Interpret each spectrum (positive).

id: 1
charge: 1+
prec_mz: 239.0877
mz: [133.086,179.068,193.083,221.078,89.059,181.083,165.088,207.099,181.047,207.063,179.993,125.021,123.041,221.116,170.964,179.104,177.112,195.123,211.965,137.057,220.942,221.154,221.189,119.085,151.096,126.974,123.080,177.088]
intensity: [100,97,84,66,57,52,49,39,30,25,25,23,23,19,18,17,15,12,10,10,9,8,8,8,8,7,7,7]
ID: Neutral losses: H2O to 221.078, CH2O2 to 193.083, C2H4O2 to 179.068, C2H2O3 to 165.088. Small ions: 89.059 C4H9O2+. No formula scored well. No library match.

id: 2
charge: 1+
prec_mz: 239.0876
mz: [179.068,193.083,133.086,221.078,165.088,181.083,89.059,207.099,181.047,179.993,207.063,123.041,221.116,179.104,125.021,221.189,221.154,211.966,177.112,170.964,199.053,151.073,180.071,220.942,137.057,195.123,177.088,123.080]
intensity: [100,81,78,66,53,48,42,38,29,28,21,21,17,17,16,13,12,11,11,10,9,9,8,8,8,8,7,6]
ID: Neutral losses: H2O to 221.078, CH2O2 to 193.083, C2H4O2 to 179.068, C2H2O3 to 165.088. Small ions: 89.059 C4H9O2+. No formula scored well. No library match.

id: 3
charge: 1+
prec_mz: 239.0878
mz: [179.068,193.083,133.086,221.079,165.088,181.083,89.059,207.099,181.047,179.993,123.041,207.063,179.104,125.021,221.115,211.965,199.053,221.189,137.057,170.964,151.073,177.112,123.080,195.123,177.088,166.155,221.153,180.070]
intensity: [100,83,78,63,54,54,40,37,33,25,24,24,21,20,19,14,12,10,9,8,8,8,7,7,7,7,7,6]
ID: Neutral losses: H2O to 221.079, CH2O2 to 193.083, C2H4O2 to 179.068, C2H2O3 to 165.088. Small ions: 89.059 C4H9O2+. No formula scored well. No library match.

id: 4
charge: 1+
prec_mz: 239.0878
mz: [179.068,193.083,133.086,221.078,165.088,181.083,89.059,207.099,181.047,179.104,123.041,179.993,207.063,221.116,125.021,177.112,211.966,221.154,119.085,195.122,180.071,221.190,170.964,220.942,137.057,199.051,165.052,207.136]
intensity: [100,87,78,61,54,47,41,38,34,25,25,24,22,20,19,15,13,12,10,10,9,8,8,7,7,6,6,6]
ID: Neutral losses: H2O to 221.078, CH2O2 to 193.083, C2H4O2 to 179.068, C2H2O3 to 165.088. Small ions: 89.059 C4H9O2+. Ranked ion formulas (unconfirmed): C10H16NaO5+, score 0.30. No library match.

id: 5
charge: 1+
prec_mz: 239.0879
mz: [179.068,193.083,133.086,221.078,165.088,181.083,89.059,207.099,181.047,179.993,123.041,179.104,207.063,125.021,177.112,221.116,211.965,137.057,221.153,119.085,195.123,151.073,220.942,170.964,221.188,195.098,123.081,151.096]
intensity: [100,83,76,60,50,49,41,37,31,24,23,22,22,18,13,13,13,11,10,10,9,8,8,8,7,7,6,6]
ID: Neutral losses: H2O to 221.078, CH2O2 to 193.083, C2H4O2 to 179.068, C2H2O3 to 165.088. Small ions: 89.059 C4H9O2+. Ranked ion formulas (unconfirmed): C10H16NaO5+, score 0.30. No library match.

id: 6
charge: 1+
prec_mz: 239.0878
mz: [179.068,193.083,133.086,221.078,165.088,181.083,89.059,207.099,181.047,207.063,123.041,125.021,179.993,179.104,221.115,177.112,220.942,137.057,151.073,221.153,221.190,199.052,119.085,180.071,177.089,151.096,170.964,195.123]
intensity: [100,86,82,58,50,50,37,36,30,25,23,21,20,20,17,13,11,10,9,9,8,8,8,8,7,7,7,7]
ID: Tentative composition C8H11N6O3+.
Peak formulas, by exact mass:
221.078 = C8H9N6O2+
207.063 = C7H7N6O2+
193.083 = C7H9N6O+
181.083 = C6H9N6O+
179.068 = C6H7N6O+
177.089 = C7H9N6+
165.088 = C6H9N6+
151.096 = C7H11N4+
89.059 = C4H9O2+
Chance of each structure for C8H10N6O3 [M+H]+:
2-hydroxy-2,2-bis(2-methyl-1,2,4-triazol-3-yl)acetic acid, Cn1ncnc1C(O)(C(=O)O)c1ncnn1C: 0.39
other: 0.61

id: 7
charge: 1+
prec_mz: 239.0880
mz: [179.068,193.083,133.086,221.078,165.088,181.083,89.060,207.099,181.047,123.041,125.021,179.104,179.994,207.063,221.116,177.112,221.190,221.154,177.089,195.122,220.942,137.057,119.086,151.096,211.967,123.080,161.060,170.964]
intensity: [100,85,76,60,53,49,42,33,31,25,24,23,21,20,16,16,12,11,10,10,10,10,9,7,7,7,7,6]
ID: Neutral losses: H2O to 221.078, CH2O2 to 193.083, C2H4O2 to 179.068, C2H2O3 to 165.088. Small ions: 89.060 C4H9O2+. Ranked ion formulas (unconfirmed): C10H16NaO5+, score 0.18. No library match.

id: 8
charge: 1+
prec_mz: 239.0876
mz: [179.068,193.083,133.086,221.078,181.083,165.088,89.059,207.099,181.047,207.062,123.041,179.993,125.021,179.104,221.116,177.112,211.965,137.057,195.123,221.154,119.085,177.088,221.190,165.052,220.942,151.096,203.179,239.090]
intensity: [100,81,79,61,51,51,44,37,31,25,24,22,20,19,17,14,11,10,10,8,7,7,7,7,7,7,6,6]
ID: Neutral losses: H2O to 221.078, CH2O2 to 193.083, C2H4O2 to 179.068, C2H2O3 to 165.088. Small ions: 89.059 C4H9O2+. No formula scored well. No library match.

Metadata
Mass spectrometer: LTQ Orbitrap
Run details: run type: standard; extract: 75% methanol with 0.1% formic acid; material: polyphenol standard compound
Dataset: MSn study of polyphenol standards
Keywords: Reference compounds, Standards, Polyphenols, Flavonoids, MSn fragmentation, Spectral trees
